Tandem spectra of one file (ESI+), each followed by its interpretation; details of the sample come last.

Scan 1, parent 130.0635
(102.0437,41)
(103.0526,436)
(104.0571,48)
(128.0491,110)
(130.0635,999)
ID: Losses from the precursor: HCN to 103.0526. Low-mass fragments fit 128.0491 C9H6N+, 103.0526 C8H7+. Observed at 466 s.

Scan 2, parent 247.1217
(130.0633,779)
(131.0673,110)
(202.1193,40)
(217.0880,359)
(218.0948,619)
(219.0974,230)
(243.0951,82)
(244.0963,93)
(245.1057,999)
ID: Best ion formula, uncertain: C17H15N2+. Observed at 468 s.
Peak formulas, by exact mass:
- m/z 218.0948 C16H12N+ loss of CH3N
- m/z 217.0880 C16H11N+•
- m/z 130.0633 C9H8N+ loss of C8H7N

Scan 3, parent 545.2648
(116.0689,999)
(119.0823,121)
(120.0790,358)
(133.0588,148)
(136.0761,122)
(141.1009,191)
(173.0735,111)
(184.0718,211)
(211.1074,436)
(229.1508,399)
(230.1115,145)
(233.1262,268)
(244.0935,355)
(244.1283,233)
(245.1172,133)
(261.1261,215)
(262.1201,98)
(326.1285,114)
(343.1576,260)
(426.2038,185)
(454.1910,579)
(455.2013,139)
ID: Low-mass fragments fit 120.0790 C8H10N+, 116.0689 C5H10NO2+. Observed at 470 s.

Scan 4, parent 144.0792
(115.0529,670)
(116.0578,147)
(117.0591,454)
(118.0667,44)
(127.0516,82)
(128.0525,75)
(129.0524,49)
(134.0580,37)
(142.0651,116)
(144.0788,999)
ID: Losses from the precursor: NH3 to 127.0516. Low-mass fragments fit 115.0529 C9H7+. Observed at 476 s.

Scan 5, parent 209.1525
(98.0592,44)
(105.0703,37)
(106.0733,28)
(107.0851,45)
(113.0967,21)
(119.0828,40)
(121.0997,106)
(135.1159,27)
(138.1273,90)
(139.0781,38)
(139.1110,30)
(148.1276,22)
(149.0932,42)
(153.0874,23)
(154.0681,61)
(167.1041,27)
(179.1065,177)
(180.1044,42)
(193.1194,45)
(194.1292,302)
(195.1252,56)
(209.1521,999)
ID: The ion is C13H21O2+. This scan alone may not settle the call. Observed at 478 s.

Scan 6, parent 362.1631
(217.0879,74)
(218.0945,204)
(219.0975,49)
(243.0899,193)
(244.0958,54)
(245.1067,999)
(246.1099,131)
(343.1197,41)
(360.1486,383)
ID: Best ion formula, uncertain: C25H20N3+. Observed at 480 s.

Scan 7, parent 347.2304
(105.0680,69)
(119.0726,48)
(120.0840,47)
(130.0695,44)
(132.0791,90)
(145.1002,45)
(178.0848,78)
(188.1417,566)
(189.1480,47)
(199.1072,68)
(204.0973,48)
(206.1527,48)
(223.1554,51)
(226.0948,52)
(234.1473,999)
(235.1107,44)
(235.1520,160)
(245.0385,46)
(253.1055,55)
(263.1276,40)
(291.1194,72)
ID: Ion C20H31N2O3+, likely [M+H]+ of C20H30N2O3; structure open. This scan alone may not settle the call. Observed at 483 s.
Peak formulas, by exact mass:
- m/z 234.1473 C14H20NO2+ loss of C6H11NO
- m/z 206.1527 C13H20NO+ loss of C7H11NO2
- m/z 199.1072 C9H15N2O3+ loss of C11H16
- m/z 188.1417 C13H18N+ loss of C7H13NO3
- m/z 178.0848 C10H12NO2+ loss of C10H19NO
- m/z 145.1002 C11H13+
- m/z 132.0791 C9H10N+

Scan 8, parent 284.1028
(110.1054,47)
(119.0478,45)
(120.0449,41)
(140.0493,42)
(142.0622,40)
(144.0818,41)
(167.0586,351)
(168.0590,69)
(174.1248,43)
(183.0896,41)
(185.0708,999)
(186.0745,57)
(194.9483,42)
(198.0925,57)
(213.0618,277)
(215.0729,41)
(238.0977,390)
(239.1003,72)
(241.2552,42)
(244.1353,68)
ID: Best ion formula, uncertain: C15H14N3O3+. This scan alone may not settle the call. Observed at 489 s.

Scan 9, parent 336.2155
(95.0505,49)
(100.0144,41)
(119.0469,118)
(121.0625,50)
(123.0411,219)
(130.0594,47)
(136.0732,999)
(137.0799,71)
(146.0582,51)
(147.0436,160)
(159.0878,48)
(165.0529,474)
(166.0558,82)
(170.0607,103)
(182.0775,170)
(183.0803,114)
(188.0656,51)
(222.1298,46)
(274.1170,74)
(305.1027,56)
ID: The ion is C19H30NO4+. This scan alone may not settle the call. Observed at 492 s.

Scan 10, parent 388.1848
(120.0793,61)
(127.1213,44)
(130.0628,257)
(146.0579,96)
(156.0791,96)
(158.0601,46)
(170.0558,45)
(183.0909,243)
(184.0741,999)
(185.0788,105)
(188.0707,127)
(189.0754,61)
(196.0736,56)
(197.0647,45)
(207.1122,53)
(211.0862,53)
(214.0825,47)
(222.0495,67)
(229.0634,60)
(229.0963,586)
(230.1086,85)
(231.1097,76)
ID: Low-mass fragments fit 156.0791 C11H10N+, 120.0793 C8H10N+. Tentative formulas, best first: C16H32NNaO6P+ (score 0.12, explains 86%). Observed at 497 s.

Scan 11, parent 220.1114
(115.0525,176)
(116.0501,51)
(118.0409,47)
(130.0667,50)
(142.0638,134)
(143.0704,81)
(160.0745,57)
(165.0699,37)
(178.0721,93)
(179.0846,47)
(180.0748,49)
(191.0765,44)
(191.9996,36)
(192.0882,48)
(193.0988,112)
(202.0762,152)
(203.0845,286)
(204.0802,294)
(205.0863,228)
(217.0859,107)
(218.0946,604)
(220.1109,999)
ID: Ion C16H14N+, likely [M+H]+ of C16H13N; structure open. This scan alone may not settle the call. Observed at 499 s.
Peak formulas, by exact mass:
- m/z 220.1109 precursor
- m/z 205.0863 C15H11N+•
- m/z 204.0802 C15H10N+ loss of CH4
- m/z 203.0845 C16H11+ loss of NH3
- m/z 202.0762 C16H10+•
- m/z 193.0988 C15H13+ loss of HCN
- m/z 179.0846 C14H11+ loss of C2H3N
- m/z 142.0638 C10H8N+ loss of C6H6
- m/z 115.0525 C9H7+ loss of C7H7N

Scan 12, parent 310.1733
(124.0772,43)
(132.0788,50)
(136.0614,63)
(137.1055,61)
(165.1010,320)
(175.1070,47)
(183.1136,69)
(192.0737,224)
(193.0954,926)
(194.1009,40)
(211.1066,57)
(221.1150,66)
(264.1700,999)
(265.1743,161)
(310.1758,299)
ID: Ion C15H24N3O4+, likely [M+H]+ of C15H23N3O4; structure open. Observed at 501 s.

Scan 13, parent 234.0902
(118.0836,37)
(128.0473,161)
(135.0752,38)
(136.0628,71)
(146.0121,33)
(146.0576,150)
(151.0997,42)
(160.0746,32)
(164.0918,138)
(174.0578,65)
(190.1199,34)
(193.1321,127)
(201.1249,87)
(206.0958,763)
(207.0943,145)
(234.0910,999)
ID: Tentative formulas, best first: C16H12NO+ (score 0.08, explains 21%). Observed at 501 s.

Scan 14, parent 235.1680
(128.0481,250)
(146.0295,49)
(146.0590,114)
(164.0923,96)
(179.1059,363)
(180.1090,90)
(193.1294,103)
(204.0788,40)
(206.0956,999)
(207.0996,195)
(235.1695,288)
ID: Best ion formula, uncertain: C15H23O2+. Observed at 506 s.

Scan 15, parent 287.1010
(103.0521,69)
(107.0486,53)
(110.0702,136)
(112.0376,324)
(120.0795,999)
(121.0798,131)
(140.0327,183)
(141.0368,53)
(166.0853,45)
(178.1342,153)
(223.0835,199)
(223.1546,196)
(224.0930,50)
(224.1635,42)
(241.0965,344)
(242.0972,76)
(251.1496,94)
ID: Losses from the precursor: CH2O2 + H2O to 223.0835. Low-mass fragments fit 140.0327 C6H6NO3+, 120.0795 C8H10N+, 112.0376 C5H6NO2+, 110.0702 C5H8N3+, 107.0486 C7H7O+. Observed at 507 s.

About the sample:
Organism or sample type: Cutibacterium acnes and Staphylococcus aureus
Mass spectrometer: maXis
Preparation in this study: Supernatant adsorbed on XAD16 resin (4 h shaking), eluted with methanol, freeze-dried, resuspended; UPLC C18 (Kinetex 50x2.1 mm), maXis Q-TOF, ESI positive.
Medium: BHI liquid medium
Material: culture supernatant XAD16 extract
Treatment: coculture
Setting: anaerobic culture
Strain: KPA171202 and JE2
Method: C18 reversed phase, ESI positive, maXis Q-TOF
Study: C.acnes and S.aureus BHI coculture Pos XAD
